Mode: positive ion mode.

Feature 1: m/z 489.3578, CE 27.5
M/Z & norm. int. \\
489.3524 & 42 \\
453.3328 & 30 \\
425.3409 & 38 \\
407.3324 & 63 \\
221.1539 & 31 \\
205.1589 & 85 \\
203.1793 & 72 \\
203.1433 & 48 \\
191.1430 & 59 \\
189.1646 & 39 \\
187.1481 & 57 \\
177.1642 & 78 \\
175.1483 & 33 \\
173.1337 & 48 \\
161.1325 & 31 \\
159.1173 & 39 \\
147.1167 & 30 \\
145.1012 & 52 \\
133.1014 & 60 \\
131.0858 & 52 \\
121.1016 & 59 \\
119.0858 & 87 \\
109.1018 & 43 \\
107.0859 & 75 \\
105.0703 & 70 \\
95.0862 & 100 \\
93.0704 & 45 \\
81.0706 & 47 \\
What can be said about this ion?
Likely bayogenin, CC1(C)CCC2(C(=O)O)CCC3(C)C(=CCC4C5(C)CC(O)C(O)C(C)(CO)C5CCC43C)C2C1 or a close isomer (C30H48O5, [M+H]+).
Candidates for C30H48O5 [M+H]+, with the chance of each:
0.26 bayogenin, CC1(C)CCC2(C(=O)O)CCC3(C)C(=CCC4C5(C)CC(O)C(O)C(C)(CO)C5CCC43C)C2C1
0.22 Asiatic Acid, CC1CCC2(C(=O)O)CCC3(C)C(=CCC4C5(C)CC(O)C(O)C(C)(CO)C5CCC43C)C2C1C
0.52 none of these
Peak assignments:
81.0706 C6H9+
93.0704 C7H9+
95.0862 C7H11+
105.0703 C8H9+
107.0859 C8H11+
109.1018 C8H13+
119.0858 C9H11+
121.1016 C9H13+
131.0858 C10H11+
133.1014 C10H13+
145.1012 C11H13+
147.1167 C11H15+
159.1173 C12H15+
161.1325 C12H17+
173.1337 C13H17+
175.1483 C13H19+
177.1642 C13H21+
187.1481 C14H19+
189.1646 C14H21+
191.1430 C13H19O+
203.1433 C14H19O+
203.1793 C15H23+
205.1589 C14H21O+
221.1539 C14H21O2+
407.3324 C29H43O+ loss of CH6O4
425.3409 C29H45O2+ loss of CH2O2 + H2O

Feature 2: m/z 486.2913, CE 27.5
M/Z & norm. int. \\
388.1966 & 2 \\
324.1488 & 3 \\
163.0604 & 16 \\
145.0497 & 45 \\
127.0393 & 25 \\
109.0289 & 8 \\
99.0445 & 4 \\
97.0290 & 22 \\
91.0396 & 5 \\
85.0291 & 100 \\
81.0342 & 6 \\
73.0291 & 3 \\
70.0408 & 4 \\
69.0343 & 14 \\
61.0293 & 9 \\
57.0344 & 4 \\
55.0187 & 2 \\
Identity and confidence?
Tentatively CCCCCCCCCOC1OC(CO)C(OC2OC(CO)C(O)C(O)C2O)C(O)C1O or a related isomer (C21H40O11, [M+NH4]+).
Candidates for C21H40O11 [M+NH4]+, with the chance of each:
0.14 CCCCCCCCCOC1OC(CO)C(OC2OC(CO)C(O)C(O)C2O)C(O)C1O
0.86 none of these
Peak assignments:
61.0293 C2H5O2+
69.0343 C4H5O+
81.0342 C5H5O+
85.0291 C4H5O2+
91.0396 C3H7O3+
97.0290 C5H5O2+
109.0289 C6H5O2+
127.0393 C6H7O3+
145.0497 C6H9O4+
163.0604 C6H11O5+

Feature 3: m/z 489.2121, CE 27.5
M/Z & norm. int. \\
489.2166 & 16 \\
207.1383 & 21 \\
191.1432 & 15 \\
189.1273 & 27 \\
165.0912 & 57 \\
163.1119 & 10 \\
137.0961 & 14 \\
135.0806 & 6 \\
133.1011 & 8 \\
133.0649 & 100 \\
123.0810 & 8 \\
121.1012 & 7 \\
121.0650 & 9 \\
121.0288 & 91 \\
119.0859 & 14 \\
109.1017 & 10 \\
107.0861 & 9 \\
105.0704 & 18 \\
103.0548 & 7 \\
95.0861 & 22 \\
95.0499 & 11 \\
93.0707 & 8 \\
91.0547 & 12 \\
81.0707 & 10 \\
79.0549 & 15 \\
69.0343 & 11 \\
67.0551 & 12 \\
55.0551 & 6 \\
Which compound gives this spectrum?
Ion formula probably C26H33O9+.
Peak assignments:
55.0551 C4H7+
67.0551 C5H7+
69.0343 C4H5O+
79.0549 C6H7+
81.0707 C6H9+
91.0547 C7H7+
93.0707 C7H9+
95.0499 C6H7O+
95.0861 C7H11+
103.0548 C8H7+
105.0704 C8H9+
107.0861 C8H11+
109.1017 C8H13+
119.0859 C9H11+
121.0288 C7H5O2+
121.0650 C8H9O+
121.1012 C9H13+
123.0810 C8H11O+
133.0649 C9H9O+
133.1011 C10H13+
135.0806 C9H11O+
137.0961 C9H13O+
163.1119 C11H15O+
165.0912 C10H13O2+
189.1273 C13H17O+
191.1432 C13H19O+
207.1383 C13H19O2+
489.2166 C26H33O9+ precursor

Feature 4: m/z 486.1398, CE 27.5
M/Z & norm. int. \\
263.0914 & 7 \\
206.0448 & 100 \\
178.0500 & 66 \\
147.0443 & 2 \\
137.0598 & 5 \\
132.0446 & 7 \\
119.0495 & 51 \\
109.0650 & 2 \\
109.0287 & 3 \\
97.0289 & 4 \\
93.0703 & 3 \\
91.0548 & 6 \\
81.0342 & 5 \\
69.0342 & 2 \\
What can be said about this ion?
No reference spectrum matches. Tentative formulas, best first: C24H24NO10+, score 0.88. Under C24H24NO10+: assigned ions: 263.0914 C14H15O5+, 206.0448 C10H8NO4+, 178.0500 C9H8NO3+, 137.0598 C8H9O2+, 132.0446 C8H6NO+, 119.0495 C8H7O+, 91.0548 C7H7+, 81.0342 C5H5O+.

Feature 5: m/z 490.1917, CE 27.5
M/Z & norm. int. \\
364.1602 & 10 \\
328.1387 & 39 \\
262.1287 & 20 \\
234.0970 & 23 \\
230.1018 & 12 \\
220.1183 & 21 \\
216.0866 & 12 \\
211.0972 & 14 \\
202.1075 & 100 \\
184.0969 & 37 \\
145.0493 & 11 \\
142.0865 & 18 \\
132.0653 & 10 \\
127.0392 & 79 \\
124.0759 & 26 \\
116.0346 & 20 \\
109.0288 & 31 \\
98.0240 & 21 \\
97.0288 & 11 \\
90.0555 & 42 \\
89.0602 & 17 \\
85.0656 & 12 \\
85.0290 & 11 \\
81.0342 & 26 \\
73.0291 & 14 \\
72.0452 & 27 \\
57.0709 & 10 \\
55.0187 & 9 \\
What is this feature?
Likely formula C21H31NO12 ([M+H]+, ion C21H32NO12+).
Candidates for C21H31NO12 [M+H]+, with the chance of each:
0.10 Cc1occc(=O)c1OC1OC(COC(=O)CCNC(=O)C(O)C(C)(C)CO)C(O)C(O)C1O (in silico)
0.90 none of these
Peak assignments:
55.0187 C3H3O+
57.0709 C4H9+
72.0452 C3H6NO+
73.0291 C3H5O2+
81.0342 C5H5O+
85.0290 C4H5O2+
85.0656 C5H9O+
89.0602 C4H9O2+
90.0555 C3H8NO2+
97.0288 C5H5O2+
98.0240 C4H4NO2+
109.0288 C6H5O2+
116.0346 C4H6NO3+
124.0759 C7H10NO+
127.0392 C6H7O3+
132.0653 C5H10NO3+
142.0865 C7H12NO2+
145.0493 C6H9O4+
184.0969 C9H14NO3+
202.1075 C9H16NO4+
211.0972 C11H15O4+
216.0866 C9H14NO5+
220.1183 C9H18NO5+
230.1018 C10H16NO5+
234.0970 C9H16NO6+
262.1287 C11H20NO6+
328.1387 C15H22NO7+
364.1602 C15H26NO9+

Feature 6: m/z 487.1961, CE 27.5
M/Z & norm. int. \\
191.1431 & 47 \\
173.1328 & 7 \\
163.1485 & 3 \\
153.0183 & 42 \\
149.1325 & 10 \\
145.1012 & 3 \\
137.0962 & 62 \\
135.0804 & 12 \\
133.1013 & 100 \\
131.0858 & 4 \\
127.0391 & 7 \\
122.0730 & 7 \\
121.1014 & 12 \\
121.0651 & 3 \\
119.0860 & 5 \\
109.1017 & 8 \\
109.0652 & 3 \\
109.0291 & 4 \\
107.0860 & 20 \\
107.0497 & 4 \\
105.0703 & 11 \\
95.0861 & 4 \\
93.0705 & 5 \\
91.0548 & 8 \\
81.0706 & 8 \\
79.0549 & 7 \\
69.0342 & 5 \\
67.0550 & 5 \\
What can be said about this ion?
Ion formula probably C26H31O9+.
Peak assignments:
67.0550 C5H7+
69.0342 C4H5O+
79.0549 C6H7+
81.0706 C6H9+
91.0548 C7H7+
93.0705 C7H9+
105.0703 C8H9+
107.0497 C7H7O+
107.0860 C8H11+
109.1017 C8H13+
119.0860 C9H11+
121.1014 C9H13+
127.0391 C6H7O3+
131.0858 C10H11+
133.1013 C10H13+
135.0804 C9H11O+
137.0962 C9H13O+
149.1325 C11H17+
153.0183 C7H5O4+
173.1328 C13H17+
191.1431 C13H19O+

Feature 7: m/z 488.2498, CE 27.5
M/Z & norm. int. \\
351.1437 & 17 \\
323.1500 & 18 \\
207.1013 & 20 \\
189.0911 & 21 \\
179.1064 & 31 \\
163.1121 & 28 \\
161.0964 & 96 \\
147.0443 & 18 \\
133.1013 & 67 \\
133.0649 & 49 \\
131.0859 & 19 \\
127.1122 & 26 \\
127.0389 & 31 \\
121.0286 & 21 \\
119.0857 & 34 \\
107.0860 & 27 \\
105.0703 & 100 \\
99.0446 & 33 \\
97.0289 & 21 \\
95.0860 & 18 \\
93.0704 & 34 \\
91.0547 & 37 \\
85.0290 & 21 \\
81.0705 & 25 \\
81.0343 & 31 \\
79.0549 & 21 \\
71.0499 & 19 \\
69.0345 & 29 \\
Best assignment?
Likely formula C23H34O10 ([M+NH4]+, ion C23H38NO10+).
Peak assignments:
69.0345 C4H5O+
71.0499 C4H7O+
79.0549 C6H7+
81.0343 C5H5O+
81.0705 C6H9+
85.0290 C4H5O2+
91.0547 C7H7+
93.0704 C7H9+
95.0860 C7H11+
97.0289 C5H5O2+
99.0446 C5H7O2+
105.0703 C8H9+
107.0860 C8H11+
119.0857 C9H11+
121.0286 C7H5O2+
127.0389 C6H7O3+
127.1122 C8H15O+
131.0859 C10H11+
133.0649 C9H9O+
133.1013 C10H13+
147.0443 C9H7O2+
161.0964 C11H13O+
163.1121 C11H15O+
179.1064 C11H15O2+
189.0911 C12H13O2+
207.1013 C12H15O3+
323.1500 C17H23O6+

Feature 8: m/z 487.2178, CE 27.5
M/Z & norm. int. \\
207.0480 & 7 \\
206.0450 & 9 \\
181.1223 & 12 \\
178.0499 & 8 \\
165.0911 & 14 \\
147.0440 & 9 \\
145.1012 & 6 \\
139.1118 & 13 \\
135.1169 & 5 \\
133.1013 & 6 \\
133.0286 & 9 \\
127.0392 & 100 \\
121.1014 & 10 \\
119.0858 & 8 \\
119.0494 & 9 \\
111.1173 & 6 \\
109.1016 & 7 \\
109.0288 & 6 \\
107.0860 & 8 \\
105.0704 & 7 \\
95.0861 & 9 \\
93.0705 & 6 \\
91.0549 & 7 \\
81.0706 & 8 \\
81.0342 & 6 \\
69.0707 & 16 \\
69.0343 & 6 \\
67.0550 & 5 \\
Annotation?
Ion formula probably C23H35O11+.
Peak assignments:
67.0550 C5H7+
69.0343 C4H5O+
69.0707 C5H9+
81.0342 C5H5O+
81.0706 C6H9+
91.0549 C7H7+
93.0705 C7H9+
95.0861 C7H11+
105.0704 C8H9+
107.0860 C8H11+
109.0288 C6H5O2+
109.1016 C8H13+
111.1173 C8H15+
119.0494 C8H7O+
119.0858 C9H11+
121.1014 C9H13+
127.0392 C6H7O3+
133.0286 C8H5O2+
133.1013 C10H13+
135.1169 C10H15+
139.1118 C9H15O+
145.1012 C11H13+
147.0440 C9H7O2+
165.0911 C10H13O2+
181.1223 C11H17O2+

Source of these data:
Organism listed for the study: Punica granatum
Instrument: Q Exactive
Data set: Reference metabolome of Punica granatum, several tissues, redundant spectra removed
